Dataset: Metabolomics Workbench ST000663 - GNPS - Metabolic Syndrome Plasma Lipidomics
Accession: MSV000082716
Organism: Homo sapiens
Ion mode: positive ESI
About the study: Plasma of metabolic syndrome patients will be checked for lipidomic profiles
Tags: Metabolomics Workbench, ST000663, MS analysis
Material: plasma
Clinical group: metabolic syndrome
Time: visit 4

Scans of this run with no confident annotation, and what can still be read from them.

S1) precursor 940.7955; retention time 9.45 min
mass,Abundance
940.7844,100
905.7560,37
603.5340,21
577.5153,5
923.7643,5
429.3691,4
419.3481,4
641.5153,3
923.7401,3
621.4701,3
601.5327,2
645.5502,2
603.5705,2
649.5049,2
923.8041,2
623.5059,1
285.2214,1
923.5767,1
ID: Tentative composition C59H106NO7+.
Annotated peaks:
577.5153 C37H69O4+
603.5340 C39H71O4+
603.5705 C40H75O3+
621.4701 C37H65O7+
641.5153 C41H69O5+
645.5502 C41H73O5+
649.5049 C39H69O7+
905.7560 C59H101O6+ loss of H2O + NH3
923.7643 C59H103O7+ loss of NH3

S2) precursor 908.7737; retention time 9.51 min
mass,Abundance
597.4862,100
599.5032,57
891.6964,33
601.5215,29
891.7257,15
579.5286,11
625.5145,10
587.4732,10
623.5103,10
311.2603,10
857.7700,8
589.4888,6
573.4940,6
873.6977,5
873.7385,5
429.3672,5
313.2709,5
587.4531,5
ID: Tentative composition C58H102NO6+.
Annotated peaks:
597.4862 C39H65O4+
599.5032 C39H67O4+
601.5215 C39H69O4+
873.7385 C58H97O5+ loss of H2O + NH3

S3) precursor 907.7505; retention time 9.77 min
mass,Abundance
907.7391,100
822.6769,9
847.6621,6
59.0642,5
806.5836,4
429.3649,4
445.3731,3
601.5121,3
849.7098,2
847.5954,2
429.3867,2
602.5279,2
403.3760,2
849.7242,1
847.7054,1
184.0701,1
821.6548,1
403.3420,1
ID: Tentative composition C57H99N2O6+. This ion alone may not settle the call. Confidence 0.84.
Annotated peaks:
403.3420 C23H47O5+
403.3760 C24H51O4+
429.3867 C28H49N2O+
445.3731 C32H47N+•
602.5279 C42H68NO+
821.6548 C52H87NO6+•
822.6769 C56H88NO3+ loss of CH11NO3
847.7054 C55H93NO5+•
849.7098 C54H93N2O5+ loss of C3H6O
849.7242 C55H95NO5+•

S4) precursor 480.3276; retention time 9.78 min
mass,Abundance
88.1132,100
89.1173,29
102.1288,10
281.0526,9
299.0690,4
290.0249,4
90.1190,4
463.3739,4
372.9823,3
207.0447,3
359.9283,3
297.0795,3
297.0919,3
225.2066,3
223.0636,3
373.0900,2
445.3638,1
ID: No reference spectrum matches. Formula: undetermined. By mass alone: 102.1288 C6H16N+, 88.1132 C5H14N+.

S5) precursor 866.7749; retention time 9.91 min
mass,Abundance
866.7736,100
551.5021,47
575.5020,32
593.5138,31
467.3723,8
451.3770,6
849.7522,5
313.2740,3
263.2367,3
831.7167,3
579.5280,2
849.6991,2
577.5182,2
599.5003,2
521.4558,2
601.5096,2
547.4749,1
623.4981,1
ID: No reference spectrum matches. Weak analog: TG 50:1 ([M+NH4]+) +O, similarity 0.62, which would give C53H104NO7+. Formula: undetermined. Neutral losses: NH3 to 849.7522.

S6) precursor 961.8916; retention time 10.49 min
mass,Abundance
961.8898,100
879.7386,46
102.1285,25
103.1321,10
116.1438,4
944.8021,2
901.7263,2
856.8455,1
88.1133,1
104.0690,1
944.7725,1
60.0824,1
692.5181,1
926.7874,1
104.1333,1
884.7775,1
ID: Tentative composition C60H117N2O6+. This ion alone may not settle the call.

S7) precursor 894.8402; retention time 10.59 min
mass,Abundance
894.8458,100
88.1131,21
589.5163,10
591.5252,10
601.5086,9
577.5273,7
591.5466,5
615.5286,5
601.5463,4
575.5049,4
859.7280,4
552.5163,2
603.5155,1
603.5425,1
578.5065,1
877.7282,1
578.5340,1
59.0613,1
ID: Tentative composition C56H112NO6+. This scan alone may not settle the call.

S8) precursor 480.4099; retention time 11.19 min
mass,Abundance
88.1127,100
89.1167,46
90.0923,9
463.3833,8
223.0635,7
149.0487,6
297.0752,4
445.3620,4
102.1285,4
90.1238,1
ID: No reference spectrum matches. Formula: undetermined. By mass alone: 90.0923 C4H12NO+, 88.1127 C5H14N+.

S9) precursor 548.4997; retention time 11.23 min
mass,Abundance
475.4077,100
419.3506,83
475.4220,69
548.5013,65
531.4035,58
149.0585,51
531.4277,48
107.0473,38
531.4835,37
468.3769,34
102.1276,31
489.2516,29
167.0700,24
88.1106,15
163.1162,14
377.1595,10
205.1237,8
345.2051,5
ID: Composition C35H66NO3+; not identified further. This scan alone may not settle the call. Some main peaks are unassigned, so the spectrum may be mixed.

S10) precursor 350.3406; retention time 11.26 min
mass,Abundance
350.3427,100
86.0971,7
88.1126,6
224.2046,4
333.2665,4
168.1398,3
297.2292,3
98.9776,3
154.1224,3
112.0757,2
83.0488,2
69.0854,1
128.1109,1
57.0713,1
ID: Likely formula C23H43NO ([M+H]+, ion C23H44NO+). Confidence 0.73.
Annotated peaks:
83.0488 C5H7O+
86.0971 C5H12N+
88.1126 C5H14N+
112.0757 C6H10NO+
154.1224 C9H16NO+
350.3427 C23H44NO+ precursor

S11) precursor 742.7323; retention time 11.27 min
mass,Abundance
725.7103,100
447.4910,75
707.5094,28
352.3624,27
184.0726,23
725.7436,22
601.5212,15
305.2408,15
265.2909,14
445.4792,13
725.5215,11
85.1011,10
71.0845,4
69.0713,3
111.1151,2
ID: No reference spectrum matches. Formula: undetermined. Neutral losses: NH3 to 725.7103. By mass alone: 85.1011 C6H13+.

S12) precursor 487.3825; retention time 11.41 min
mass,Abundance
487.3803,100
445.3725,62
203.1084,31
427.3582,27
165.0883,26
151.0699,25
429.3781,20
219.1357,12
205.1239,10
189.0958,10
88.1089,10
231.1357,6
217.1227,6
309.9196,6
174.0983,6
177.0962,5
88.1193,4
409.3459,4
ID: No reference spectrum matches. Formula: undetermined. Neutral losses: C2H2O to 445.3725.

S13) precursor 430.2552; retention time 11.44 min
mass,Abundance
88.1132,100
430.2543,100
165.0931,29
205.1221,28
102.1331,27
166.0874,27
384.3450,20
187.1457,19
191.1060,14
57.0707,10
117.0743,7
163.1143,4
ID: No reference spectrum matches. Formula: undetermined. By mass alone: 88.1132 C5H14N+, 57.0707 C4H9+.

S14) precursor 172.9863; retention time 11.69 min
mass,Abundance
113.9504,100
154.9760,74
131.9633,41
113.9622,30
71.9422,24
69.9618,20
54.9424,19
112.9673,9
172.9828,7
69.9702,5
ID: Reads as inorganic or metal-containing ion. Confidence 0.80.

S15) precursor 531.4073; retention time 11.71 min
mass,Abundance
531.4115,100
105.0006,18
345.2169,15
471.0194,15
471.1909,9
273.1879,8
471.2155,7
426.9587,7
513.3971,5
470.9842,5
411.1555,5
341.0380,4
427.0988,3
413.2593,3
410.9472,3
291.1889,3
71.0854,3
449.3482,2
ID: Tentative composition C30H59O5S+.

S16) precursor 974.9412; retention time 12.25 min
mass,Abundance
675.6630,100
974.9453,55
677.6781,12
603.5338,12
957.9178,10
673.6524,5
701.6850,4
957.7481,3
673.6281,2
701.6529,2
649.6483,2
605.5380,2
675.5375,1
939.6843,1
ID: Tentative composition C63H124NO5+.
Annotated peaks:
673.6524 C45H85O3+
675.6630 C45H87O3+
677.6781 C45H89O3+
957.9178 C63H121O5+ loss of NH3
974.9453 C63H124NO5+ precursor

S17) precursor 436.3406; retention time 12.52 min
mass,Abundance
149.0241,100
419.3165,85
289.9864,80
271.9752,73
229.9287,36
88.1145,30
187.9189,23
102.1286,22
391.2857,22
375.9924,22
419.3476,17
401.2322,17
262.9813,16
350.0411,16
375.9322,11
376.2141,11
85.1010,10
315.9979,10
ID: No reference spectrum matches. Formula: undetermined. Neutral losses: NH3 to 419.3165, C2H7N to 391.2857. By mass alone: 102.1286 C6H16N+, 85.1010 C6H13+.

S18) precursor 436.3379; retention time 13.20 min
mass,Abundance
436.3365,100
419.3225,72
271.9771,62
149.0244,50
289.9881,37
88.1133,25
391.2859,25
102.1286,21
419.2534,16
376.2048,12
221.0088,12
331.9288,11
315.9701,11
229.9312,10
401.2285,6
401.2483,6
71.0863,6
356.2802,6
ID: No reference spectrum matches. Formula: undetermined. By mass alone: 102.1286 C6H16N+, 88.1133 C5H14N+, 71.0863 C5H11+.

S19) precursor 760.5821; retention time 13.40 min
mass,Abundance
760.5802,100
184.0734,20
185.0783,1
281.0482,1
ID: Likely formula C42H82NO8P ([M+H]+, ion C42H83NO8P+). Confidence 0.91.
Annotated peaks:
184.0734 C5H15NO4P+
760.5802 C42H83NO8P+ precursor

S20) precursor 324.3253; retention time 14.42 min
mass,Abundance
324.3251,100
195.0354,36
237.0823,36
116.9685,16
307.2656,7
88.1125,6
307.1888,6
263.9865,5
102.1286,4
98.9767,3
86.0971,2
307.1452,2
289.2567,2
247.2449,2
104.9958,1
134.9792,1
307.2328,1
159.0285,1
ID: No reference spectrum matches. Formula: undetermined. By mass alone: 102.1286 C6H16N+, 88.1125 C5H14N+, 86.0971 C5H12N+.

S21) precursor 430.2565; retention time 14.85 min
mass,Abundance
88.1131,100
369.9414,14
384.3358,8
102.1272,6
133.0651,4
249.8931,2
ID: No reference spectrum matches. Formula candidates: C25H36NO5+ (score 0.24, explains 65%). By mass alone: 102.1272 C6H16N+, 88.1131 C5H14N+.

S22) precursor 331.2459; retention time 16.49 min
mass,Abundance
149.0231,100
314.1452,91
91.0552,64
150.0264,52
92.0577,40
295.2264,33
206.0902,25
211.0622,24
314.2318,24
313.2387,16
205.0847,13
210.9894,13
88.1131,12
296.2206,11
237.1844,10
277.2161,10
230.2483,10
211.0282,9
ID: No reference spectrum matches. Formula: undetermined. Neutral losses: 2 H2O to 295.2264, 3 H2O to 277.2161. By mass alone: 91.0552 C7H7+, 88.1131 C5H14N+.

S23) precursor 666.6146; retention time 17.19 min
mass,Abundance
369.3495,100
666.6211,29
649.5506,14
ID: Probably CE 18:2, C45H76O2, as [M+NH4]+. This scan alone may not settle the call. Confidence 0.85.
Annotated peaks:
369.3495 C27H45+
666.6211 C45H80NO2+ precursor

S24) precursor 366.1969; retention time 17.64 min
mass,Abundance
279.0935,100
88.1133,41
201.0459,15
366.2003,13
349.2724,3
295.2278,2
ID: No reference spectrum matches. Formula candidates: C24H29ClN+ (score 0.26, explains 93%). By mass alone: 88.1133 C5H14N+.

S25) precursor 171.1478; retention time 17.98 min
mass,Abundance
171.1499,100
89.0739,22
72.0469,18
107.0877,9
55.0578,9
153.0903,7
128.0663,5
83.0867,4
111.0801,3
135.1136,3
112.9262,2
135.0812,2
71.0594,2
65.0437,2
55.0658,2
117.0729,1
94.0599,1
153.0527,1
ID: Composition C9H19N2O+; not identified further. This scan alone may not settle the call.

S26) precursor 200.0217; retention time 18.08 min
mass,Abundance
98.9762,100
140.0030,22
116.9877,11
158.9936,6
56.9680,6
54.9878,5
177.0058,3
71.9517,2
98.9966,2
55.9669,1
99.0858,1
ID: Reads as calcium adduct ion (CaC6H10NO4+). Confidence 0.80.
